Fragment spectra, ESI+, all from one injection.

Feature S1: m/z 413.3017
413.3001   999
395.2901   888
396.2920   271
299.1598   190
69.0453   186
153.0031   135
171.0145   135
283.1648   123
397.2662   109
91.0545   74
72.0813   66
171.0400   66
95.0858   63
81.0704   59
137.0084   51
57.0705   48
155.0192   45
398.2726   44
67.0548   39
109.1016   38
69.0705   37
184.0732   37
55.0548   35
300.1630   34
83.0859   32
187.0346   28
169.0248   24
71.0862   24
By mass alone: 91.0545 C7H7+, 72.0813 C4H10N+, 69.0453 C3H5N2+. Retention time: 3.2 min.

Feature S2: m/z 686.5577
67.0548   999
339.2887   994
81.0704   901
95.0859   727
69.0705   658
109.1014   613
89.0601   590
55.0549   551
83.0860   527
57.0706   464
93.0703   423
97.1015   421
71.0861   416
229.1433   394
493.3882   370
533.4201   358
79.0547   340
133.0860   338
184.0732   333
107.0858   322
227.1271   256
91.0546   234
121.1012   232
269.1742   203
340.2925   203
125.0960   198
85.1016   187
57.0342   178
Candidate ion formulas, none certain: C39H76NO8+ (92% of fragment height). The first would be C39H75NO8 as [M+H]+. Under C39H76NO8+: peaks explained: 339.2887 C21H39O3+, 109.1014 C8H13+, 95.0859 C7H11+, 81.0704 C6H9+, 69.0705 C5H9+, 67.0548 C5H7+. Retention time: 3.2 min.

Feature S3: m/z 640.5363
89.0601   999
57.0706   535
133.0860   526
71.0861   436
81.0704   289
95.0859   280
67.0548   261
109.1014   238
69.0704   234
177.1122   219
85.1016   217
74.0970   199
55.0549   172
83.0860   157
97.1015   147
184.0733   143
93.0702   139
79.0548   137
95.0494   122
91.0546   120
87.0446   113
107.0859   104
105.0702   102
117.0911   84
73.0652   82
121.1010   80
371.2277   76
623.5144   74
Peaks explained: 95.0859 C7H11+, 81.0704 C6H9+, 71.0861 C5H11+, 57.0706 C4H9+. Tentatively CCCCCCCCCCCCCCCCCCOCCOCCOCCOCCOCCOCCOCCOCCO or a related isomer (C34H70O9, [M+NH4]+). Class: Organooxygen compounds. (p = 0.55). Retention time: 3.2 min.
Structure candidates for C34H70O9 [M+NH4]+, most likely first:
  55% CCCCCCCCCCCCCCCCCCOCCOCCOCCOCCOCCOCCOCCOCCO
  45% other

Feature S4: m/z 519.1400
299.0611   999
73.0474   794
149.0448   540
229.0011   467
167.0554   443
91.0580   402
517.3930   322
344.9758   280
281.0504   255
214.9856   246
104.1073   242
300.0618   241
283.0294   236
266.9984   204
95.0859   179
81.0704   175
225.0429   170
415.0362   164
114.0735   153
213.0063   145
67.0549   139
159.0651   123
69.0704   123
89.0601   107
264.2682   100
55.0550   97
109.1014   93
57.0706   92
By mass alone: 104.1073 C5H14NO+, 95.0859 C7H11+, 81.0704 C6H9+. Possible markers: 104.1073 (choline). Retention time: 3.3 min.

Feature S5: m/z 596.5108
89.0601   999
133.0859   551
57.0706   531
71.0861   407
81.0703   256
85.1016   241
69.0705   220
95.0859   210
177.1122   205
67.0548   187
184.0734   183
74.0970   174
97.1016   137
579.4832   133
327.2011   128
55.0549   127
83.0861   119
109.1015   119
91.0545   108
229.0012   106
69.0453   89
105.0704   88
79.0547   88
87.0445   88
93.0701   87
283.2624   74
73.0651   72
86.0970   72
Losses from the precursor: NH3 to 579.4832. Fragments: 85.1016 C6H13+, 81.0703 C6H9+, 71.0861 C5H11+, 57.0706 C4H9+. Ion C32H70NO8+, likely [M+NH4]+ of C32H66O8; structure open. Class: Organooxygen compounds. (p = 0.79). Retention time: 3.3 min.
Structure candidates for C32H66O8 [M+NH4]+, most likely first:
  49% CCCCCCCCCCCCCCCCCCOCCOCCOCCOCCOCCOCCOCCO
  51% other

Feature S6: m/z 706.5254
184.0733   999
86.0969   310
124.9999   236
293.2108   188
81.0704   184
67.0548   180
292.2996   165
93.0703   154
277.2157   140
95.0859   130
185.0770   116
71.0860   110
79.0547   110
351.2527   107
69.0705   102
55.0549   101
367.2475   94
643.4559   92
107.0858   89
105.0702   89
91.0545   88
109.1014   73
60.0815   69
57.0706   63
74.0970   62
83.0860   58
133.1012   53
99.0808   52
By mass alone: 86.0969 C5H12N+, 81.0704 C6H9+, 67.0548 C5H7+. Retention time: 3.3 min.

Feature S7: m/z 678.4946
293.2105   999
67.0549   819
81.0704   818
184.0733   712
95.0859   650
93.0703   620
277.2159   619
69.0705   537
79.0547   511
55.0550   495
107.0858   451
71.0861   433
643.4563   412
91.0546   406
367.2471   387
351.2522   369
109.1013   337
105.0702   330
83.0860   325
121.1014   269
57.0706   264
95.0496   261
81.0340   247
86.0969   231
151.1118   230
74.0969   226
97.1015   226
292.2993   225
Losses from the precursor: H2O + NH3 to 643.4563. Candidate ion formulas, none certain: C39H68NO8+ (96% of fragment height). The first would be C39H67NO8 as [M+H]+. Under C39H68NO8+: peaks explained: 293.2105 C18H29O3+, 95.0859 C7H11+, 81.0704 C6H9+, 67.0549 C5H7+. Retention time: 3.3 min.

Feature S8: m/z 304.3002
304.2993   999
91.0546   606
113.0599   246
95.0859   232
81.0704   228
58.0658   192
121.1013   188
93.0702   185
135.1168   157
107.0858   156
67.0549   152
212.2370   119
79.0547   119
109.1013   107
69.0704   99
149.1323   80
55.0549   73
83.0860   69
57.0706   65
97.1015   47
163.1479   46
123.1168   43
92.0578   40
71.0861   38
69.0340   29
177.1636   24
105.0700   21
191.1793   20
Fragments: 95.0859 C7H11+, 91.0546 C7H7+, 81.0704 C6H9+. [M]+ of C21H38N; probably Benzododecinium, CCCCCCCCCCCC[N+](C)(C)Cc1ccccc1 or a near isomer. (p = 0.78). Retention time: 3.3 min.
Structure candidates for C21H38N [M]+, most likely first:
  78% Benzododecinium, CCCCCCCCCCCC[N+](C)(C)Cc1ccccc1
  22% other

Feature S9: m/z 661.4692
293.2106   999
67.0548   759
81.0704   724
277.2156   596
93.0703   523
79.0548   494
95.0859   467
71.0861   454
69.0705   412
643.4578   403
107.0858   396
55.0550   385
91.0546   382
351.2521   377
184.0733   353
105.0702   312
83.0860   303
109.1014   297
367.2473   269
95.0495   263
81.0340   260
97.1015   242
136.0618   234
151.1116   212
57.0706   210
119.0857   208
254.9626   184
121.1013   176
Losses from the precursor: H2O to 643.4578. By mass alone: 93.0703 C7H9+, 81.0704 C6H9+, 67.0548 C5H7+. Retention time: 3.3 min.

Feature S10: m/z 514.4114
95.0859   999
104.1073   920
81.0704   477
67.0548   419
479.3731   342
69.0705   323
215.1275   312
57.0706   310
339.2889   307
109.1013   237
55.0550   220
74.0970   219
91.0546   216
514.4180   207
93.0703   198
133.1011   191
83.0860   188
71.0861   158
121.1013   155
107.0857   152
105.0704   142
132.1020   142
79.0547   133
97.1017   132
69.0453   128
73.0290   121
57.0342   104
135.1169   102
Ion formula probably C29H56NO6+. (p = 0.82). Retention time: 3.3 min.

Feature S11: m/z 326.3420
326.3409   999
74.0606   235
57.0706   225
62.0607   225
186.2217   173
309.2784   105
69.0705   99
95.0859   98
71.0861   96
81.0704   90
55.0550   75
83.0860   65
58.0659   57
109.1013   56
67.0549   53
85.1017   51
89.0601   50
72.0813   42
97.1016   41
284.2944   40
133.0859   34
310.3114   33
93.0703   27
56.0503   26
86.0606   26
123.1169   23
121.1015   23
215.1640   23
Losses from the precursor: C3H6 to 284.2944. Peaks explained: 74.0606 C3H8NO+, 57.0706 C4H9+. Ion formula probably C21H44NO+. (p = 0.83). Retention time: 3.3 min.

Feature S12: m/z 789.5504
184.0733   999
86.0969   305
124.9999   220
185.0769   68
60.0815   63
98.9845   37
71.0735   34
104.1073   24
By mass alone: 86.0969 C5H12N+, 60.0815 C3H10N+. Retention time: 3.3 min.

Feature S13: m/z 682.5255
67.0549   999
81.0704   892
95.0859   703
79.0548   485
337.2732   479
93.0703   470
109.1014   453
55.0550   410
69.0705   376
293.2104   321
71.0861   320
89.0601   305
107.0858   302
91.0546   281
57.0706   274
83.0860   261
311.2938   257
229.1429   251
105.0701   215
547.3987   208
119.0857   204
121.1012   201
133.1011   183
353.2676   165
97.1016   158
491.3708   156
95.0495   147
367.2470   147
Fragments: 337.2732 C21H37O3+, 95.0859 C7H11+, 93.0703 C7H9+, 81.0704 C6H9+, 79.0548 C6H7+, 67.0549 C5H7+. Ion formula probably C39H72NO8+. Retention time: 3.3 min.

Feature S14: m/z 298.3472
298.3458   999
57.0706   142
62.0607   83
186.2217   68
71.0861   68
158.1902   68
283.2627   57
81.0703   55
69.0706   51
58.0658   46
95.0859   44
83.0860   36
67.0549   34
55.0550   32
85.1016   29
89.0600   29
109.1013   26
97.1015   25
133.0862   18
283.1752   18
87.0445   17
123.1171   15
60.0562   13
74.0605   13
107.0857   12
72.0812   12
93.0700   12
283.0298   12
By mass alone: 71.0861 C5H11+, 62.0607 C2H8NO+, 57.0706 C4H9+. Retention time: 3.3 min.

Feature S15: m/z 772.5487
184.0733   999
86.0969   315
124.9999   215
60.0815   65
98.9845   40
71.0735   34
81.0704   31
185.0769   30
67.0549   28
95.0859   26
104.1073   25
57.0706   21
Main product ions: 184.0733 C5H15NO4P+, 124.9999 C2H6O4P+, 98.9845 H4O4P+, 86.0969 C5H12N+, 60.0815 C3H10N+. Likely the lipid PC 34:3;O (C42H78NO9P, [M+H]+). (p = 0.86). Retention time: 3.3 min.

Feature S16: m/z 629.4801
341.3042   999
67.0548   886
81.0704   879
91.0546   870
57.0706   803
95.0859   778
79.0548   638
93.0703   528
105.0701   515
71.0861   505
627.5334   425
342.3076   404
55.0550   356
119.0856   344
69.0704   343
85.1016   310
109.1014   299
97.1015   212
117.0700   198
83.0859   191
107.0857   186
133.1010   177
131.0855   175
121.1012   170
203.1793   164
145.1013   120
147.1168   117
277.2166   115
By mass alone: 91.0546 C7H7+, 81.0704 C6H9+, 67.0548 C5H7+. Possible markers: 91.0546 (benzyl or tropylium). Retention time: 3.3 min.

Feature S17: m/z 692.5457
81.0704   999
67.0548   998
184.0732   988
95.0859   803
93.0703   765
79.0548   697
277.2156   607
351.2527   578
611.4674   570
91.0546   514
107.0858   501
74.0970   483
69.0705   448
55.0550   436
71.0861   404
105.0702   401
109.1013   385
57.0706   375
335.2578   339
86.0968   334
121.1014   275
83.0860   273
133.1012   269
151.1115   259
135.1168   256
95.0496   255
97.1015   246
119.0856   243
By mass alone: 95.0859 C7H11+, 81.0704 C6H9+, 67.0548 C5H7+. Retention time: 3.4 min.

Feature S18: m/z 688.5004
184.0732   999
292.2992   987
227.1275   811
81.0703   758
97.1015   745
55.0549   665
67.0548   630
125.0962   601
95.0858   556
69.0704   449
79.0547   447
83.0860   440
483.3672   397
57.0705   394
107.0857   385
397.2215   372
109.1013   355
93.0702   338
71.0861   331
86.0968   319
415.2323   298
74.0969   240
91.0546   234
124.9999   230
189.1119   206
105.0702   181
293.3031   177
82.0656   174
By mass alone: 97.1015 C7H13+, 81.0703 C6H9+, 55.0549 C4H7+. Retention time: 3.4 min.

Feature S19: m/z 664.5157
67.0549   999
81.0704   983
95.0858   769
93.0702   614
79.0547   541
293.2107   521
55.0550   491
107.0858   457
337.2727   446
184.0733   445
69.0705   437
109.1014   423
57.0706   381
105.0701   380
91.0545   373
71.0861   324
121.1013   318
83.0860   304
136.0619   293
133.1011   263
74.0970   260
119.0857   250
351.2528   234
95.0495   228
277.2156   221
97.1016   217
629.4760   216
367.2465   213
Candidate ion formulas, none certain: C39H70NO7+ (91% of fragment height). The first would be C39H69NO7 as [M+H]+. Under C39H70NO7+: assigned ions: 293.2107 C18H29O3+, 95.0858 C7H11+, 93.0702 C7H9+, 81.0704 C6H9+, 79.0547 C6H7+, 67.0549 C5H7+. Retention time: 3.4 min.

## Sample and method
Mass spectrometer: Q Exactive Plus
Preparation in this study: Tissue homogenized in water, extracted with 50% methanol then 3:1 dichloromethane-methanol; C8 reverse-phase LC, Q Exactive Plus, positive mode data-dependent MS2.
Sample: method: C8 reverse phase, positive mode ddMS2, Q Exactive Plus; run type: standard
Data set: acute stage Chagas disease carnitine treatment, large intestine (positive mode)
